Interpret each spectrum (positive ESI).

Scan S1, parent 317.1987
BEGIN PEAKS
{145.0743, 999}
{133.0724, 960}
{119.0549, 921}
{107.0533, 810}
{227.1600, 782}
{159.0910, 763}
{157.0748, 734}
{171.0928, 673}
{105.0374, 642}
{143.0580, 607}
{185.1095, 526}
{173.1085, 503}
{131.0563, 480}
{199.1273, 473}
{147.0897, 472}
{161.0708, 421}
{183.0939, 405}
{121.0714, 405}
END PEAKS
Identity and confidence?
No formula scored well. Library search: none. Eluted at 374 s.

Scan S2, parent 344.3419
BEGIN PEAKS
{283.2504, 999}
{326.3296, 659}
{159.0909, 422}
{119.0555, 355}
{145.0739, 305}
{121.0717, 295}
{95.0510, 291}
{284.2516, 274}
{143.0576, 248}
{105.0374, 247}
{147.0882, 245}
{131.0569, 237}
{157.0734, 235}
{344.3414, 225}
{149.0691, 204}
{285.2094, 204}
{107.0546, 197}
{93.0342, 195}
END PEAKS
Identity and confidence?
Neutral losses: H2O to 326.3296. No formula scored well. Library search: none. Eluted at 372 s.

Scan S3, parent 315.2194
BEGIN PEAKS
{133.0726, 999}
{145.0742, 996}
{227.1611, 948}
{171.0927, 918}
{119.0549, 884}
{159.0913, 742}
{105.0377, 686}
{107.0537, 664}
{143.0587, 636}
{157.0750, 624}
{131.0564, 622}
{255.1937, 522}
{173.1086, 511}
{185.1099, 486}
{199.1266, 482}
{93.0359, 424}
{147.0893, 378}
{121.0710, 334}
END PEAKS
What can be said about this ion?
No formula scored well. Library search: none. Eluted at 375 s.

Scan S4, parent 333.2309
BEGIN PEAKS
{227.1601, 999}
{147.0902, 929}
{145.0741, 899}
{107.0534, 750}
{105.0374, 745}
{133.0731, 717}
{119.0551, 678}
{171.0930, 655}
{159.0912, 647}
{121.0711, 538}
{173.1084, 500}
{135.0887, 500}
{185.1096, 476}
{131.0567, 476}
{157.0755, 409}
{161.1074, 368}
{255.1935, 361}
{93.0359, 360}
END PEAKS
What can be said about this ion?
Low-mass fragments fit 161.1074 C10H13N2+, 157.0755 C10H9N2+. No formula scored well. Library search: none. Eluted at 375 s.

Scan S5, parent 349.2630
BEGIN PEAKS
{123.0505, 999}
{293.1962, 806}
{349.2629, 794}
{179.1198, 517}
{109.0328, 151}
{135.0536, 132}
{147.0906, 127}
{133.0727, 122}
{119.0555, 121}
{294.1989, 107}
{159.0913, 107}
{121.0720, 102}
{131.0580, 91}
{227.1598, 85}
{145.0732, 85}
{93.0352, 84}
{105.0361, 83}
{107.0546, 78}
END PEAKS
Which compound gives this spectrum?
No formula scored well. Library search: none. Eluted at 374 s.

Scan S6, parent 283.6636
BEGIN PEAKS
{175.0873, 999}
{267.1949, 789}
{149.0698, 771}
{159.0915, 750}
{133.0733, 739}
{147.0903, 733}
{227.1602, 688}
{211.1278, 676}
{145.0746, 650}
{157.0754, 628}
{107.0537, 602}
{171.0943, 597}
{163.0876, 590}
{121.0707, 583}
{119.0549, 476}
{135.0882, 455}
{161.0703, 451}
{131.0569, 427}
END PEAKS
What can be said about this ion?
No formula scored well. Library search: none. Eluted at 380 s.

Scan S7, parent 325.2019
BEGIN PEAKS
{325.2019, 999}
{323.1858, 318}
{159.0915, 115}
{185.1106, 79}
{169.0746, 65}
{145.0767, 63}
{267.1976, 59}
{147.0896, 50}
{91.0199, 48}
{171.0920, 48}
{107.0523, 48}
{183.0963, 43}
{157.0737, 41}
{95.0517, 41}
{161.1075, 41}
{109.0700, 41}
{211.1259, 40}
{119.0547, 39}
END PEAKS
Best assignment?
Low-mass fragments fit 171.0920 C11H11N2+, 161.1075 C10H13N2+. No formula scored well. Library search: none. Eluted at 386 s.

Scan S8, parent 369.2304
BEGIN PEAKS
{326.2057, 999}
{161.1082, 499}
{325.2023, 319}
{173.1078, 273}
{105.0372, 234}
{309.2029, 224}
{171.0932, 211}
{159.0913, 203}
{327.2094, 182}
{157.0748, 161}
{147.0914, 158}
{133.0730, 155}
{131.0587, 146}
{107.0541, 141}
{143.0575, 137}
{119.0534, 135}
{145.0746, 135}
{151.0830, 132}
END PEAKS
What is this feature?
Low-mass fragments fit 173.1078 C11H13N2+. No formula scored well. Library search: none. Eluted at 380 s.

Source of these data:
Organism: Sarcophyton glaucum
MS platform: maXis
Extract: dichloromethane-methanol (1:1)
Material: soft coral tissue, dried
Method: C18 reverse phase, ESI positive, maXis
Genotype: clade D
Latitude and longitude as deposited: 7.08 N, 134.26 E
Study: Sarcophyton coral samples from Palau
Repository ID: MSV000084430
